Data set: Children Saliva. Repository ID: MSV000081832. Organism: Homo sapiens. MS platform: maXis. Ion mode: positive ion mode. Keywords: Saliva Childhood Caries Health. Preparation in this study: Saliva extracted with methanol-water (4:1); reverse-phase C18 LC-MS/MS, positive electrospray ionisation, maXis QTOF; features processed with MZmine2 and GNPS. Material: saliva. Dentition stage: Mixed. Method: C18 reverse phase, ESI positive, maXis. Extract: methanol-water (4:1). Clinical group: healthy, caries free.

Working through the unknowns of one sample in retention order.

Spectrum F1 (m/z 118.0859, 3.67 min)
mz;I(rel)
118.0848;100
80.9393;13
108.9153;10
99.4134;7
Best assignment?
Tentative composition C5H12NO2+. A better scan would help confirm this.

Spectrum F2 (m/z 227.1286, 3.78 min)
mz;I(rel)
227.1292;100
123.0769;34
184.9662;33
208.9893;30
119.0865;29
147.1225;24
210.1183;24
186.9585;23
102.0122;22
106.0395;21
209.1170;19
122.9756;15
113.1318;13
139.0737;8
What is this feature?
Tentative composition C12H19O4+. A better scan would help confirm this.

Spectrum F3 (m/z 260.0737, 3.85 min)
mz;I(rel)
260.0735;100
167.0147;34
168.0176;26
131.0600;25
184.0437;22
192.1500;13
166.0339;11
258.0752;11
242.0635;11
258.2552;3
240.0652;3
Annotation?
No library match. No formula scored well. Mass differences fit H2O to 242.0635.

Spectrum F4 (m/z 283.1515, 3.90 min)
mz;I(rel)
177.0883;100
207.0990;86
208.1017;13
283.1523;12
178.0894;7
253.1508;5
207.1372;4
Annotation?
Tentative composition C11H19N6O3+. May be an in-source fragment.
Peaks:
- m/z 177.0883 C7H9N6+
- m/z 207.0990 C8H11N6O+ (C3H8O2 lost)
- m/z 283.1523 precursor

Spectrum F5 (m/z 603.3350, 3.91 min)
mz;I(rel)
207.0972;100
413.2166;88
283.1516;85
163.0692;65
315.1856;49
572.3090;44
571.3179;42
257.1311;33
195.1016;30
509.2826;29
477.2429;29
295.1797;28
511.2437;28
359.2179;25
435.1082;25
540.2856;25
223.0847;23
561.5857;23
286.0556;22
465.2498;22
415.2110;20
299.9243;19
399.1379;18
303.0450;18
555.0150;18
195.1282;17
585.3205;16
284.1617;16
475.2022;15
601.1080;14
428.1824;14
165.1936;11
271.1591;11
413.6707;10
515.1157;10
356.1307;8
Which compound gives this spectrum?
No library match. No formula scored well. Mass differences fit H2O to 585.3205.

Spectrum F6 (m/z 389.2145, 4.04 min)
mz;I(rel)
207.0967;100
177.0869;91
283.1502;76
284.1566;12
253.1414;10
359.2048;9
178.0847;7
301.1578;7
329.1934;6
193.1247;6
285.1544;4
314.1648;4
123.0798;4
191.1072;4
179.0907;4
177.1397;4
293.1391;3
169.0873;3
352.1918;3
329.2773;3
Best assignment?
Ion C15H29N6O6+, likely [M+H]+ of C15H28N6O6; structure open.
Ranked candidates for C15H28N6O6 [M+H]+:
- COCN(COC)c1nc(N(COC)COC)nc(N2COC(C)OC2)n1, p=0.09
- COCN(CC=O)c1nc(N(COC)COC)nc(N(COC)COC)n1, p=0.06
- something else, p=0.85
Peaks:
- m/z 123.0798 C8H11O+
- m/z 177.0869 C6H13N2O4+
- m/z 207.0967 C7H15N2O5+
- m/z 253.1414 C10H17N6O2+
- m/z 283.1502 C11H19N6O3+
- m/z 329.1934 C13H25N6O4+ (C2H4O2 lost)
- m/z 359.2048 C14H27N6O5+ (CH2O lost)

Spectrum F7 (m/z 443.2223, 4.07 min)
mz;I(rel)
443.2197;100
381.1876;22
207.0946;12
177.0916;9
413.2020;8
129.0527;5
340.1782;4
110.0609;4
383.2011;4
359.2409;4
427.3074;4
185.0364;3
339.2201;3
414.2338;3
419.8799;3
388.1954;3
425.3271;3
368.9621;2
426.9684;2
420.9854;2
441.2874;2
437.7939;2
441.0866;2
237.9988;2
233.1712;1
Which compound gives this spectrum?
Composition C16H32N6NaO7+; not identified further. A better scan would help confirm this.

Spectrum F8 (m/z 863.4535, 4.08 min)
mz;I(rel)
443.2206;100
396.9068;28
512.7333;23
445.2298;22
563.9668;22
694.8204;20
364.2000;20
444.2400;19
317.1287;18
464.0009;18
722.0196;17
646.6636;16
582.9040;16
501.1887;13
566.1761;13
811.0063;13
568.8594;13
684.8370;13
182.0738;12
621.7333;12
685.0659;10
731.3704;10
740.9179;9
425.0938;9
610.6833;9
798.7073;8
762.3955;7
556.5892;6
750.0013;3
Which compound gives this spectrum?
[2M+Na]+ of C16H32N6O7; best candidate, uncertain: COCOCN(COC)c1nc(N(COC)COC)nc(N(COC)COC)n1. This ion alone may not settle the call.
